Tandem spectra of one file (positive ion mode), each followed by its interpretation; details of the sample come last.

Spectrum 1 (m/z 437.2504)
70.0654=0.22 C4H8N+ | 115.0866=0.10 C5H11N2O+ | 136.0758=0.73 C8H10NO+ | 175.1191=0.25 C6H15N4O2+ | 257.1607=0.15 C11H21N4O3+ | 303.1445=0.26 C15H19N4O3+ | 320.1713=0.09 C15H22N5O3+ | 321.1545=0.08 C15H21N4O4+ | 338.1821=1.00 C15H24N5O4+ | 437.2510=0.98 precursor
Call: C20H33N6O5+; most likely C20H32N6O5 as [M+H]+. No structure assigned. (p = 0.77). Retention time: 26 s.
Candidates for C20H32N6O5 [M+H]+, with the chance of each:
- Val-Tyr-Arg, CC(C)C(N)C(=O)NC(Cc1ccc(O)cc1)C(=O)NC(CCCN=C(N)N)C(=O)O (0.21)
- Tyr-Arg-Val, CC(C)C(NC(=O)C(CCCN=C(N)N)NC(=O)C(N)Cc1ccc(O)cc1)C(=O)O (0.08)
- Tyr-Val-Arg, CC(C)C(NC(=O)C(N)Cc1ccc(O)cc1)C(=O)NC(CCCN=C(N)N)C(=O)O (0.07)
- CCCC(NC(=O)C(N)Cc1ccc(O)cc1)C(=O)NC(CCCNC(=N)N)C(=O)O (in silico) (0.03)
- not listed (0.61)

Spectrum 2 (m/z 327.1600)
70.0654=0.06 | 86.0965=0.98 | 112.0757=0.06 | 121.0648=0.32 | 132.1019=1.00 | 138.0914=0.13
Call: Small ions: 138.0914 C8H12NO+, 132.1019 C6H14NO2+, 121.0648 C8H9O+, 112.0757 C6H10NO+, 86.0965 C5H12N+, 70.0654 C4H8N+. Commonly read as 86.0965 (leucine or isoleucine immonium), though other structures fit. Retention time: 25 s.

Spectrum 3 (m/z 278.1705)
84.0445=0.04 C4H6NO+ | 86.0601=0.10 C4H8NO+ | 86.0965=0.38 C5H12N+ | 104.0706=0.15 C4H10NO2+ | 129.0658=1.00 C5H9N2O2+ | 132.1019=0.27 C6H14NO2+ | 147.0764=0.49 C5H11N2O3+
Call: Best ion formula, uncertain: C11H24N3O5+. Another ion of the same compound would help confirm this. (p = 0.89). Retention time: 23 s.

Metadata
Source given for the study: environmental samples
Mass spectrometer: Q Exactive
Preparation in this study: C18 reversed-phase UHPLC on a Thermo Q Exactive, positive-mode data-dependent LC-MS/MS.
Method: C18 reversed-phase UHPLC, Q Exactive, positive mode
Dataset: EMP 500 Metabolomics
Repository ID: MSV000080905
